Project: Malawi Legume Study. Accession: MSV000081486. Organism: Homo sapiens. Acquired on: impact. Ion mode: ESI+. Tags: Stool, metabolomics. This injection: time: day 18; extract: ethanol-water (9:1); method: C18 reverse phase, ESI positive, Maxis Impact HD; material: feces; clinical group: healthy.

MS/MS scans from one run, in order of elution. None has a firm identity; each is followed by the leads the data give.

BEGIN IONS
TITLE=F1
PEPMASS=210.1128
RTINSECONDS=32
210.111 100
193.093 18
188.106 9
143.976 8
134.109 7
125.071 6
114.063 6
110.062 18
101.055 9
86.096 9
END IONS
Likely formula C11H15NO3 ([M+H]+, ion C11H16NO3+).

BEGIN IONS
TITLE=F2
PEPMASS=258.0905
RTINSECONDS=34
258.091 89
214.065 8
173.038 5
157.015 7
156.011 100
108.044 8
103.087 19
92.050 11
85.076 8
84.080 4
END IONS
Likely formula C10H15N3O3S ([M+H]+, ion C10H16N3O3S+). Class: Benzene and substituted derivatives.
Fragment ions: 84.080: C5H10N+; 85.076: C4H9N2+; 92.050: C6H6N+; 103.087: C4H11N2O+; 108.044: C6H6NO+; 156.011: C6H6NO2S+; 173.038: C6H9N2O2S+ loss of C4H7NO; 214.065: C8H12N3O2S+ loss of C2H4O; 258.091: C10H16N3O3S+ precursor

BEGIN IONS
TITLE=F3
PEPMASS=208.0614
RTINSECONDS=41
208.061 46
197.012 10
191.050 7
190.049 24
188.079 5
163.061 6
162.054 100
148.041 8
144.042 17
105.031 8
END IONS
Likely formula C10H9NO4 ([M+H]+, ion C10H10NO4+). A better scan would help confirm this.
Fragment ions: 162.054: C9H8NO2+ loss of CH2O2; 190.049: C10H8NO3+ loss of H2O; 208.061: C10H10NO4+ precursor

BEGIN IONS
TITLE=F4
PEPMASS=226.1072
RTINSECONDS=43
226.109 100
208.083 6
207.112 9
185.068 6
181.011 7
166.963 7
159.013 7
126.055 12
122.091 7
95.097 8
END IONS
Tentative composition C11H16NO4+. The call may need more than this one scan.

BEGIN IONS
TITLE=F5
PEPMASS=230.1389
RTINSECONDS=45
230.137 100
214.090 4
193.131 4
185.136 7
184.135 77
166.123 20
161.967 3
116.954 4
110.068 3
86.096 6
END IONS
Likely formula C11H19NO4 ([M+H]+, ion C11H20NO4+). Class: Carboxylic acids and derivatives.
Fragment ions: 86.096: C5H12N+; 166.123: C10H16NO+ loss of CH2O2 + H2O; 184.135: C10H18NO2+ loss of CH2O2; 230.137: C11H20NO4+ precursor

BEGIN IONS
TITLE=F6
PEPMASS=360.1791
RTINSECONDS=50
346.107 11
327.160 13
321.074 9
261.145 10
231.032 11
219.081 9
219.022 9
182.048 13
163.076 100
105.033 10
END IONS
Tentatively Di(propylene glycol) dibenzoate, CC(COCC(C)OC(=O)c1ccccc1)OC(=O)c1ccccc1 or a related isomer (C20H22O5, [M+NH4]+). Class: Benzene and substituted derivatives. A better scan would help confirm this.
Chance of each structure for C20H22O5 [M+NH4]+: Di(propylene glycol) dibenzoate, CC(COCC(C)OC(=O)c1ccccc1)OC(=O)c1ccccc1 (0.42); 2-(2-benzoyloxypropoxy)propyl benzoate, CC(COC(=O)c1ccccc1)OCC(C)OC(=O)c1ccccc1 (0.14); 2-(1-benzoyloxypropan-2-yloxy)propyl benzoate, CC(COC(=O)c1ccccc1)OC(C)COC(=O)c1ccccc1 (0.09); 3-(3-benzoyloxypropoxy)propyl benzoate, O=C(OCCCOCCCOC(=O)c1ccccc1)c1ccccc1 (0.07); none of these (0.28)
Fragment ions: 105.033: C7H5O+; 163.076: C10H11O2+

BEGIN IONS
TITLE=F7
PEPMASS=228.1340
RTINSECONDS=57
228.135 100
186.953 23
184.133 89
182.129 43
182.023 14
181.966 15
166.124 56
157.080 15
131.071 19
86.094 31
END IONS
Mass differences fit CH2O2 to 182.129. Ranked ion formulas (unconfirmed): C10H18N3O3+ (51% of fragment height). If right, neutral C10H17N3O3, [M+H]+. Under C10H18N3O3+: main product ions: 182.129 C9H16N3O+, 131.071 C6H11O3+.

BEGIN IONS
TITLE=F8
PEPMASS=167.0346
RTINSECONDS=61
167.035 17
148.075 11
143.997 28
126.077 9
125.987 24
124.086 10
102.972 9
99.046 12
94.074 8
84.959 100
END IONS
Probably not a sample metabolite as such: calcium adduct ion, CaC5H9N3O+.

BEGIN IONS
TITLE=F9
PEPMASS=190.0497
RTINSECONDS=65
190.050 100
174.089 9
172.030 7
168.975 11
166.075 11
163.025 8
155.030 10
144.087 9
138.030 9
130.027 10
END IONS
Tentative composition C10H8NO3+. A better scan would help confirm this.

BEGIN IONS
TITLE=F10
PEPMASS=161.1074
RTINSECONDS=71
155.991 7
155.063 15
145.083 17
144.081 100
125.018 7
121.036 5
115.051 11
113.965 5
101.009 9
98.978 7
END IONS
[M+H]+ of C10H12N2; best candidate, uncertain: Tryptamine, NCCc1c[nH]c2ccccc12. A better scan would help confirm this.
Chance of each structure for C10H12N2 [M+H]+: Tryptamine, NCCc1c[nH]c2ccccc12 (0.55); none of these (0.45)
Fragment ions: 144.081: C10H10N+ loss of NH3

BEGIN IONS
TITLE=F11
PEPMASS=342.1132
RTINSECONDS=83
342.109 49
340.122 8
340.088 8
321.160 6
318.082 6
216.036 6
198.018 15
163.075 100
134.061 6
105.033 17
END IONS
Ranked ion formulas (unconfirmed): C14H20N3O5S+ (59% of fragment height).

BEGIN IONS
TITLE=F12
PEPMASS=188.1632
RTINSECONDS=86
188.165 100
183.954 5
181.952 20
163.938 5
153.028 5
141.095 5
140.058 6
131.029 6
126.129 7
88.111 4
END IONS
By mass alone: 88.111 C5H14N+.

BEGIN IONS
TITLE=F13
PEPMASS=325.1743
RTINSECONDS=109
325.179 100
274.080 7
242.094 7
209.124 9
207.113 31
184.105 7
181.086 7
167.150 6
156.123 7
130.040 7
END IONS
Unassigned.

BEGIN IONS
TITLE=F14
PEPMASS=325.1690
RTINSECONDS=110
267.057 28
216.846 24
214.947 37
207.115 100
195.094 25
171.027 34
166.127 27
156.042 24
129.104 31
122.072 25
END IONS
No confident match or formula.

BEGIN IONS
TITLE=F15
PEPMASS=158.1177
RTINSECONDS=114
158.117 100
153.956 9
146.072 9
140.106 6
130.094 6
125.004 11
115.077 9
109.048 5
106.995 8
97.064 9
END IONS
The ion is C8H16NO2+.
